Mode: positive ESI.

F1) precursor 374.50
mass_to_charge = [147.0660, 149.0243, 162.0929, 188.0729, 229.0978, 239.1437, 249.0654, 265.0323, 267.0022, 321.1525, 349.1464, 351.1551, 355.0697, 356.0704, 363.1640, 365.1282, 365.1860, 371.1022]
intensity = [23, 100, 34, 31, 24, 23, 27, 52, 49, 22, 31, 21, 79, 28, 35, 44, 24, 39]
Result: Likely siloxane background ion. A better scan would help confirm this. RT = 6.3 min

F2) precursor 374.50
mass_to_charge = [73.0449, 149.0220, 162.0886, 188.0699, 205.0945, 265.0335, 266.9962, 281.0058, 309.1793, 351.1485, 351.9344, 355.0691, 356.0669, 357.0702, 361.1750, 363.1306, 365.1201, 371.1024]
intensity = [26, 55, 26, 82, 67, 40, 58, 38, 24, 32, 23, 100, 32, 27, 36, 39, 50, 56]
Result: Likely siloxane background ion. A better scan would help confirm this. RT = 6.3 min

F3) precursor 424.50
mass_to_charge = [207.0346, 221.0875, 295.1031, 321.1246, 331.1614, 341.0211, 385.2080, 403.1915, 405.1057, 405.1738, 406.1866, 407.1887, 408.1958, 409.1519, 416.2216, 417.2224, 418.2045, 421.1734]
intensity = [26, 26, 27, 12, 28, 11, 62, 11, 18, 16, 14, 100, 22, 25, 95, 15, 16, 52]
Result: Likely siloxane background ion. A better scan would help confirm this. RT = 6.2 min

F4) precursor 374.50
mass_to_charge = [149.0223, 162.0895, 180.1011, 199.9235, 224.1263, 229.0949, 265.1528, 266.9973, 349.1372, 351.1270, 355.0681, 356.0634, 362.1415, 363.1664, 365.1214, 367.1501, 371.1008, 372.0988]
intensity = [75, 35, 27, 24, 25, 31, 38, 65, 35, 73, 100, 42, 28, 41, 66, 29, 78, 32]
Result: Likely siloxane background ion. A better scan would help confirm this. RT = 6.2 min

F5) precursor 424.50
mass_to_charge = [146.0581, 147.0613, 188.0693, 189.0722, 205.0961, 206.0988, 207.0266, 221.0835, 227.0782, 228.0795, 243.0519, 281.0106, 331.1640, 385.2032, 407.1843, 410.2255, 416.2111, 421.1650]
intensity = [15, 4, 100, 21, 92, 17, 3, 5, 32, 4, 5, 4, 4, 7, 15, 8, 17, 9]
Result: Likely siloxane background ion. A better scan would help confirm this. RT = 6.3 min

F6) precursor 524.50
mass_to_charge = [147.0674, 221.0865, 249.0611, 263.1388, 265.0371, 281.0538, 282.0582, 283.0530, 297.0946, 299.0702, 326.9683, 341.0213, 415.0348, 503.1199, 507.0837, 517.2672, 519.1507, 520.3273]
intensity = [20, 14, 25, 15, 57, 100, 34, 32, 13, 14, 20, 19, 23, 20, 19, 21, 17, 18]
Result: Likely siloxane background ion. A better scan would help confirm this. RT = 6.3 min

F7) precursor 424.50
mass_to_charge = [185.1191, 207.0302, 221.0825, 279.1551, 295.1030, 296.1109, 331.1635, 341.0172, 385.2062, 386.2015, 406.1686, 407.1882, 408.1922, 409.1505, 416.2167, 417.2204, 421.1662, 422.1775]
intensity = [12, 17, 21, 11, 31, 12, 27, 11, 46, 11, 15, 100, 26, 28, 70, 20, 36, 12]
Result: Likely siloxane background ion. A better scan would help confirm this. RT = 6.2 min

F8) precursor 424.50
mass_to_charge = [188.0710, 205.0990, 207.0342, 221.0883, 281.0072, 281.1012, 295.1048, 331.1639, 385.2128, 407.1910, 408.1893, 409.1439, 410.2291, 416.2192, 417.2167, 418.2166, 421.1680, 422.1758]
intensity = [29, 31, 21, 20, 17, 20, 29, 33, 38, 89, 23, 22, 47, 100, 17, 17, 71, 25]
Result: Likely siloxane background ion. A better scan would help confirm this. RT = 6.3 min

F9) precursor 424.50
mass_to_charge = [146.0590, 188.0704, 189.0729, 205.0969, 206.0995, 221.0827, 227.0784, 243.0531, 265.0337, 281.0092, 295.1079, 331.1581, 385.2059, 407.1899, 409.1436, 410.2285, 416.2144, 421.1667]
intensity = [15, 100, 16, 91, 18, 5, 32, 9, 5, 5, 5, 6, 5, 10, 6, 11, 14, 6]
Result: Likely siloxane background ion. A better scan would help confirm this. RT = 6.3 min

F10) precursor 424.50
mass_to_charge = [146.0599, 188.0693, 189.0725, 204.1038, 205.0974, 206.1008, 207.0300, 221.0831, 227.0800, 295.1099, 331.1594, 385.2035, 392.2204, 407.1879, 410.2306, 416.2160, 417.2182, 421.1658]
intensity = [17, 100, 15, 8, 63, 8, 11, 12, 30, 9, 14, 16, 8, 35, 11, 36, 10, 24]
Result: Likely siloxane background ion. A better scan would help confirm this. RT = 6.3 min

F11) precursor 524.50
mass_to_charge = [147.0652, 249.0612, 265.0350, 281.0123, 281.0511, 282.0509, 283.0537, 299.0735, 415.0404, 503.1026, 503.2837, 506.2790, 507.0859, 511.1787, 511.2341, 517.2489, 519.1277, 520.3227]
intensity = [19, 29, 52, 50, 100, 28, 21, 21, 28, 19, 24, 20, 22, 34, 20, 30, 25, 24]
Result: Likely siloxane background ion. A better scan would help confirm this. RT = 6.3 min

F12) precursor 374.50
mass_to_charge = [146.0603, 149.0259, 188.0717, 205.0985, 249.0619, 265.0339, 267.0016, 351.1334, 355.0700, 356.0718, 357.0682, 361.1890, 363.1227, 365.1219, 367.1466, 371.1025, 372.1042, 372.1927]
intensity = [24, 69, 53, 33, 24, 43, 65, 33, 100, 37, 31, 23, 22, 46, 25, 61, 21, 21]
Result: Likely siloxane background ion. A better scan would help confirm this. RT = 6.3 min

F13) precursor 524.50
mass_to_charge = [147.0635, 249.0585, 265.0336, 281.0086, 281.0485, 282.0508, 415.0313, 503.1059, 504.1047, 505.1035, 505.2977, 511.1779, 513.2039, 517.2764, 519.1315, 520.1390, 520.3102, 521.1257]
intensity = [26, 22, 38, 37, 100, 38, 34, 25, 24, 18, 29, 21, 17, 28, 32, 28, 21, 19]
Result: Likely siloxane background ion. A better scan would help confirm this. RT = 6.3 min

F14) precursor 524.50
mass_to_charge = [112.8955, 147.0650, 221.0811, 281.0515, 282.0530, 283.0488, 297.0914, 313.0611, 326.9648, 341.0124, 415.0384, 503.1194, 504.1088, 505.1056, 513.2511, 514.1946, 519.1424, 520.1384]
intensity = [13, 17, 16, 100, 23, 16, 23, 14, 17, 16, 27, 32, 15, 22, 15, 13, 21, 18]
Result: Likely siloxane background ion. A better scan would help confirm this. RT = 6.2 min

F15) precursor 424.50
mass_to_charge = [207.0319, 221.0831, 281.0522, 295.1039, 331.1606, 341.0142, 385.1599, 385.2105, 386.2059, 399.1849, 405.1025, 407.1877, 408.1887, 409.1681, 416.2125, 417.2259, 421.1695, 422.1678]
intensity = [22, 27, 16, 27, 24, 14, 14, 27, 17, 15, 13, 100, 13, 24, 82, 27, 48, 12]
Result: Likely siloxane background ion. A better scan would help confirm this. RT = 6.2 min

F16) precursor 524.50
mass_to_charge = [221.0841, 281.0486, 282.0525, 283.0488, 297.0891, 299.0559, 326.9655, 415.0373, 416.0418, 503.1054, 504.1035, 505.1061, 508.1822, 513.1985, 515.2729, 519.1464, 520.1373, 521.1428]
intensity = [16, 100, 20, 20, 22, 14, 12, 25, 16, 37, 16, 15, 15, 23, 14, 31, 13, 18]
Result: Likely siloxane background ion. RT = 6.2 min

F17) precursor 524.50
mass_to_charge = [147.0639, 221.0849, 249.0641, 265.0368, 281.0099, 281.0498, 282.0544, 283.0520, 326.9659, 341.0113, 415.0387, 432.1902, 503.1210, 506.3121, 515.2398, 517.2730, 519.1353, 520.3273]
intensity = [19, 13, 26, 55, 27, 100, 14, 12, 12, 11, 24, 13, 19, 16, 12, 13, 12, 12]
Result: Likely siloxane background ion. A better scan would help confirm this. RT = 6.3 min

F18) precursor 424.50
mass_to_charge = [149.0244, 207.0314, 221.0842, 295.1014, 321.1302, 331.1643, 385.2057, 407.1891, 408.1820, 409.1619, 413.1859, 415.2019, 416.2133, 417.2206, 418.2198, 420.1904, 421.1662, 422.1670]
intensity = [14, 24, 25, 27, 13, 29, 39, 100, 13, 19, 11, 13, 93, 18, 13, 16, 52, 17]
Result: Likely siloxane background ion. A better scan would help confirm this. RT = 6.2 min

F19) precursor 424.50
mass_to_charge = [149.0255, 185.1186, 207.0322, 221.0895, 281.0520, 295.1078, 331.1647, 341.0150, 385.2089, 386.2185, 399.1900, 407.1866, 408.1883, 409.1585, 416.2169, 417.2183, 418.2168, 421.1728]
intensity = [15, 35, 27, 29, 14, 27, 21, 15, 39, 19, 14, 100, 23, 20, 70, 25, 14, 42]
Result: Likely siloxane background ion. A better scan would help confirm this. RT = 6.2 min

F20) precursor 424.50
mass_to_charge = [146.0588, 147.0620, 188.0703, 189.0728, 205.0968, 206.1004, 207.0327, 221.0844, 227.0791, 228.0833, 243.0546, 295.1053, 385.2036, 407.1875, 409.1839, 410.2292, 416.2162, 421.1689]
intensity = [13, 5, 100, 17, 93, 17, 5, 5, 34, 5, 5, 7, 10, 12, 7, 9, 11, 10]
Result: Likely siloxane background ion. A better scan would help confirm this. RT = 6.3 min

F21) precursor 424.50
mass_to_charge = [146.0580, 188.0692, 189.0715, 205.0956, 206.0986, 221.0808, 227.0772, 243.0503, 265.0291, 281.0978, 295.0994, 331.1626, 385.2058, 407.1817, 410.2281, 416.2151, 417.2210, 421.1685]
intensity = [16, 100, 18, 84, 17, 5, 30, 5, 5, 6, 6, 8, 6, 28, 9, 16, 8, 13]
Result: Likely siloxane background ion. A better scan would help confirm this. RT = 6.3 min

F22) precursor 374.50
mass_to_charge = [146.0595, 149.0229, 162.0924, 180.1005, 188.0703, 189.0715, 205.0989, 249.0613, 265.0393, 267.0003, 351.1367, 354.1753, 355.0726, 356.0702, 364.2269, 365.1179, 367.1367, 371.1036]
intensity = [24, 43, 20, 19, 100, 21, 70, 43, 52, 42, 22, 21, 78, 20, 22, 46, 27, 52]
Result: Likely siloxane background ion. A better scan would help confirm this. RT = 6.3 min

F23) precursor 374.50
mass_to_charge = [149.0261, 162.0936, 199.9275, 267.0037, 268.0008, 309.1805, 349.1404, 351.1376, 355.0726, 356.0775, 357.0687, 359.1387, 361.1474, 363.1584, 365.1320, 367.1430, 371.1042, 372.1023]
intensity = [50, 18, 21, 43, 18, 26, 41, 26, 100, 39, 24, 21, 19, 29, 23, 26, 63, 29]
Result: Likely siloxane background ion. A better scan would help confirm this. RT = 6.2 min

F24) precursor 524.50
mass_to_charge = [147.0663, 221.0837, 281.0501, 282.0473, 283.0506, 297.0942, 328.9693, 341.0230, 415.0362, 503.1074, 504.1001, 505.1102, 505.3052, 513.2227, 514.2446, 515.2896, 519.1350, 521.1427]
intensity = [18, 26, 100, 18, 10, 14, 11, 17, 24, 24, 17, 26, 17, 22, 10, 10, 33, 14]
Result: Likely siloxane background ion. RT = 6.2 min

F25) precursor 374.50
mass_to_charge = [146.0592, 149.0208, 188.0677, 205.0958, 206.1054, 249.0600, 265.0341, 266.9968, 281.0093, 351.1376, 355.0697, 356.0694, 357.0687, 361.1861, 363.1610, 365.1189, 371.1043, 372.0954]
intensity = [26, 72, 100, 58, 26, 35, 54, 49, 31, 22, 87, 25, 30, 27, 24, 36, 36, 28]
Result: Likely siloxane background ion. A better scan would help confirm this. RT = 6.3 min

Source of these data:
Organism or sample type: Homo sapiens
Mass spectrometer: TripleTOF 5600+
Sample metadata: material: serum; method: SWATH positive mode; clinical group: NASH without carcinoma
Data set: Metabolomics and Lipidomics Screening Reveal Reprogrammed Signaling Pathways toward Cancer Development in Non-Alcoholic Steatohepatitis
